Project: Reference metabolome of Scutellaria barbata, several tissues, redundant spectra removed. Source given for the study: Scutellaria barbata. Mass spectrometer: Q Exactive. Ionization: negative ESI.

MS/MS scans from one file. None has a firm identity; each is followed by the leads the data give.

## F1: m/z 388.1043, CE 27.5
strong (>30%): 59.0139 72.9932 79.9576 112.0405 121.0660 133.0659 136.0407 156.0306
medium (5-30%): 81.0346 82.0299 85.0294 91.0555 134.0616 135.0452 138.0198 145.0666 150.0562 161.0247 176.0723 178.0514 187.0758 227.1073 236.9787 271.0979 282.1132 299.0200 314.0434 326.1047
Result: Ion formula probably C19H18NO8-.
Assigned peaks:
- 59.0139 C2H3O2-
- 72.9932 C2HO3-
- 81.0346 C5H5O-
- 82.0299 C4H4NO-
- 85.0294 C4H5O2-
- 91.0555 C7H7-
- 112.0405 C5H6NO2-
- 121.0660 C8H9O-
- 133.0659 C9H9O-
- 134.0616 C8H8NO-
- 135.0452 C8H7O2-
- 136.0407 C7H6NO2-
- 138.0198 C6H4NO3-
- 145.0666 C10H9O-
- 150.0562 C8H8NO2-
- 156.0306 C6H6NO4-
- 161.0247 C9H5O3-
- 176.0723 C10H10NO2-
- 178.0514 C9H8NO3-
- 187.0758 C12H11O2-
- 227.1073 C15H15O2-
- 271.0979 C16H15O4-
- 282.1132 C17H16NO3-
- 326.1047 C18H16NO5- (loss of CH2O3)

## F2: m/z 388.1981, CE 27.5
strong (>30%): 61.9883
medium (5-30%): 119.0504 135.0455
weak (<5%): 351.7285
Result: Ion formula probably C18H30NO8-.
Assigned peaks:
- 119.0504 C8H7O-
- 135.0455 C8H7O2-

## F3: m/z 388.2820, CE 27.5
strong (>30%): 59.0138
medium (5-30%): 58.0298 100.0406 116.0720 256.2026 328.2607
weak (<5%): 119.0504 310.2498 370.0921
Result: Formula candidates: C19H38N3O5- 0.61. If right, neutral C19H39N3O5, [M-H]-. If C19H38N3O5-: main product ions: 328.2607 C17H34N3O3-, 310.2498 C17H32N3O2-, 256.2026 C13H26N3O2-, 119.0504 C8H7O-, 116.0720 C5H10NO2-, 100.0406 C4H6NO2-, 59.0138 C2H3O2-, 58.0298 C2H4NO-.

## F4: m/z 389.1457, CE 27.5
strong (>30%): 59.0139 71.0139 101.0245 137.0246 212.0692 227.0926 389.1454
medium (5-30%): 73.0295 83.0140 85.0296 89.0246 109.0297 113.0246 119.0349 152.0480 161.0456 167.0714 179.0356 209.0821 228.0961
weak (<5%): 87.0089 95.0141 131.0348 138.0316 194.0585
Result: [M-H]- of C17H26O10; a weak lead is COc1cc(CC(O)COC2OC(CO)C(O)C(O)C2O)cc(OC)c1O or something close to it. Class: Fatty Acyls.
Assigned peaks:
- 59.0139 C2H3O2-
- 71.0139 C3H3O2-
- 73.0295 C3H5O2-
- 83.0140 C4H3O2-
- 85.0296 C4H5O2-
- 87.0089 C3H3O3-
- 89.0246 C3H5O3-
- 95.0141 C5H3O2-
- 101.0245 C4H5O3-
- 109.0297 C6H5O2-
- 113.0246 C5H5O3-
- 119.0349 C4H7O4-
- 131.0348 C5H7O4-
- 137.0246 C7H5O3-
- 152.0480 C8H8O3-•
- 161.0456 C6H9O5-
- 167.0714 C9H11O3-
- 179.0356 C9H7O4-
- 209.0821 C11H13O4-
- 212.0692 C10H12O5-•
- 227.0926 C11H15O5-
- 389.1454 C17H25O10- precursor
Chance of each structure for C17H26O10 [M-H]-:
- COc1cc(CC(O)COC2OC(CO)C(O)C(O)C2O)cc(OC)c1O 0.22
- Todatriol glucoside, COc1cc(CC(O)COC2OC(CO)C(O)C(O)C2O)cc(O)c1OC 0.07
- not listed 0.71

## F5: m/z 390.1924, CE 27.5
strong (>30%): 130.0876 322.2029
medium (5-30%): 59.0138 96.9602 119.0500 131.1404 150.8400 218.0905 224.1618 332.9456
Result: Ion formula probably C21H28NO6-.
Assigned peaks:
- 59.0138 C2H3O2-
- 119.0500 C8H7O-
- 130.0876 C6H12NO2-

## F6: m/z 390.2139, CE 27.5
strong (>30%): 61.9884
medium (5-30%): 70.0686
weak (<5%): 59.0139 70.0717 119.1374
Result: Formula candidates: C18H32NO8- 0.48.

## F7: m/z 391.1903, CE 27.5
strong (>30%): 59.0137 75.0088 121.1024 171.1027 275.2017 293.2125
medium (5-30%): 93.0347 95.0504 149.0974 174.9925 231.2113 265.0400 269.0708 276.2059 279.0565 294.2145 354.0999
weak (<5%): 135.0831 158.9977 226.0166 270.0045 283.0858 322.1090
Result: Small ions: 171.1027 C9H15O3-, 149.0974 C10H13O-, 121.1024 C9H13-, 95.0504 C6H7O-, 93.0347 C6H5O-, 75.0088 C2H3O3-, 59.0137 C2H3O2-.

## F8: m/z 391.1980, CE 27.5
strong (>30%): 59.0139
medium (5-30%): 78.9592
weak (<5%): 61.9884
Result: Ion formula probably C18H31O9-.
Assigned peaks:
- 59.0139 C2H3O2-

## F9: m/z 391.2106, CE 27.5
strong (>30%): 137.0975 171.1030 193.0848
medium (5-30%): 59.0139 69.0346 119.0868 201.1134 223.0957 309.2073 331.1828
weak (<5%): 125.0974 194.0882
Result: Small ions: 171.1030 C9H15O3-, 137.0975 C9H13O-, 119.0868 C9H11-, 69.0346 C4H5O-, 59.0139 C2H3O2-.

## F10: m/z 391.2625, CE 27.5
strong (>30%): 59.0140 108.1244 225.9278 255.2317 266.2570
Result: Ion formula probably C21H40ClO4-.

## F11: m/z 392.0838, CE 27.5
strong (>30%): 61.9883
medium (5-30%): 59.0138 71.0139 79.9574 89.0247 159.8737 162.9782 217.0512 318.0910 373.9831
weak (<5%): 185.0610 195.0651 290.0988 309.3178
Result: Formula candidates: C18H19ClN3O3S- 0.12. Small ions: 89.0247 C3H5O3-, 71.0139 C3H3O2-, 59.0138 C2H3O2-.

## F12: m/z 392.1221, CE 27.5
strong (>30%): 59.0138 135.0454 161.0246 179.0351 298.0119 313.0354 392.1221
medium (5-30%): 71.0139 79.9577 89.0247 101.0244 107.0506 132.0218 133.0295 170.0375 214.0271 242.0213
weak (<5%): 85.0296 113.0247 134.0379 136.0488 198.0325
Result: Small ions: 107.0506 C7H7O-, 101.0244 C4H5O3-, 89.0247 C3H5O3-, 71.0139 C3H3O2-, 59.0138 C2H3O2-.

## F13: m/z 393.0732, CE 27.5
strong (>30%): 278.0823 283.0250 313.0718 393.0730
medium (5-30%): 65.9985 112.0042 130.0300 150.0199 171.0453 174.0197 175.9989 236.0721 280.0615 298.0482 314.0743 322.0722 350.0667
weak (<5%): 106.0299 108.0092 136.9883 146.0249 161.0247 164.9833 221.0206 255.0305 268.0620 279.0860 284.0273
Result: Formula candidates: C20H13N2O7- 0.78. If right, neutral C20H14N2O7, [M-H]-. If C20H13N2O7-: fragments: 350.0667 C19H12NO6-, 322.0722 C18H12NO5-, 280.0615 C16H10NO4-, 278.0823 C17H12NO3-, 268.0620 C15H10NO4-, 236.0721 C15H10NO2-, 221.0206 C9H5N2O5-, 171.0453 C11H7O2-, 161.0247 C9H5O3-, 150.0199 C7H4NO3-, 112.0042 C4H2NO3-, 106.0299 C6H4NO-, 65.9985 C3NO-. Mass differences fit HNCO to 350.0667.

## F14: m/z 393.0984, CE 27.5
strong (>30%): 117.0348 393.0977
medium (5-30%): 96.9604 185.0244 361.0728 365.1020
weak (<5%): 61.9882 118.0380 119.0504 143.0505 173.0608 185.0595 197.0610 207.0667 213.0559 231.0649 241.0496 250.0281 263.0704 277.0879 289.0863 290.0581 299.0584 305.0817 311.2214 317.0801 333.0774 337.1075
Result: C22H17O7-; most likely C22H18O7 as [M-H]-. No structure assigned.
Assigned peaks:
- 117.0348 C8H5O-
- 119.0504 C8H7O-
- 143.0505 C10H7O-
- 173.0608 C11H9O2-
- 197.0610 C13H9O2-
- 207.0667 C11H11O4-
- 213.0559 C13H9O3-
- 277.0879 C18H13O3-
- 305.0817 C19H13O4- (loss of C3H4O3)
- 333.0774 C20H13O5- (loss of C2H4O2)
- 337.1075 C20H17O5- (loss of C2O2)
- 361.0728 C21H13O6- (loss of CH4O)
- 393.0977 C22H17O7- precursor
Chance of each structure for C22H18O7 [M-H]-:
- COCCOC(=O)c1c(C)oc2ccc(OC(=O)c3cc4ccccc4o3)cc12 0.29
- COC(=O)C1=C(C(=O)OC)C2OC1C(c1ccc(O)cc1)=C2c1ccc(O)cc1 0.05
- not listed 0.66

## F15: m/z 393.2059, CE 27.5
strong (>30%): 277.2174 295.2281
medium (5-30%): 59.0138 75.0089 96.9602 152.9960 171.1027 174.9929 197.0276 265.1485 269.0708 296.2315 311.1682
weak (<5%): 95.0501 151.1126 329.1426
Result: Small ions: 171.1027 C9H15O3-, 75.0089 C2H3O3-, 59.0138 C2H3O2-.

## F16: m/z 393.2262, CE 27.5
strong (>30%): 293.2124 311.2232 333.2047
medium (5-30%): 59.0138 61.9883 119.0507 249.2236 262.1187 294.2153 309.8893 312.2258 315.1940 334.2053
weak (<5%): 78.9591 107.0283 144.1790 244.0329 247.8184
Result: Mass differences fit C2H4O2 to 333.2047. Small ions: 59.0138 C2H3O2-.

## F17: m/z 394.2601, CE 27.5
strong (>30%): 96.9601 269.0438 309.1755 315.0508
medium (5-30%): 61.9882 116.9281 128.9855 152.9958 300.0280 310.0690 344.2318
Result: Ion formula probably C22H36NO5-. Much of the strong signal is not assigned to this ion.

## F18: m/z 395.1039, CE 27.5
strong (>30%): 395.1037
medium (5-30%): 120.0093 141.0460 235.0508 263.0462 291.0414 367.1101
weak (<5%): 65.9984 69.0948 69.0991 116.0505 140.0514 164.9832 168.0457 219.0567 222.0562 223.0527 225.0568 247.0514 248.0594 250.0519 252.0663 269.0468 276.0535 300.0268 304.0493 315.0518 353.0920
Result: Formula candidates: C24H15N2O4- 0.62. If right, neutral C24H16N2O4, [M-H]-. If C24H15N2O4-: fragment formulas: 367.1101 C23H15N2O3-, 252.0663 C15H10NO3-, 250.0519 C15H8NO3-, 225.0568 C14H9O3-, 222.0562 C14H8NO2-, 168.0457 C11H6NO-, 141.0460 C9H5N2-, 140.0514 C10H6N-, 116.0505 C8H6N-, 65.9984 C3NO-. Mass differences fit CO to 367.1101.

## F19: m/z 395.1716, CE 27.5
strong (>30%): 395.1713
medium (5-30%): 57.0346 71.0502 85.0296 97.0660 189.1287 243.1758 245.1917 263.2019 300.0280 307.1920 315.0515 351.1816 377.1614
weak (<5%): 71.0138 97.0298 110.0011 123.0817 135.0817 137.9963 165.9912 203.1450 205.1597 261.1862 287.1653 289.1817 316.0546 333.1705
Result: C20H27O8-; most likely C20H28O8 as [M-H]-. No structure assigned.
Assigned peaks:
- 57.0346 C3H5O-
- 71.0138 C3H3O2-
- 71.0502 C4H7O-
- 85.0296 C4H5O2-
- 97.0298 C5H5O2-
- 97.0660 C6H9O-
- 123.0817 C8H11O-
- 135.0817 C9H11O-
- 189.1287 C13H17O-
- 203.1450 C14H19O-
- 205.1597 C14H21O-
- 243.1758 C17H23O-
- 245.1917 C17H25O-
- 261.1862 C17H25O2-
- 263.2019 C17H27O2-
- 287.1653 C18H23O3-
- 289.1817 C18H25O3-
- 307.1920 C18H27O4- (loss of C2O4)
- 333.1705 C19H25O5- (loss of CH2O3)
- 351.1816 C19H27O6- (loss of CO2)
- 377.1614 C20H25O7- (loss of H2O)
- 395.1713 C20H27O8- precursor
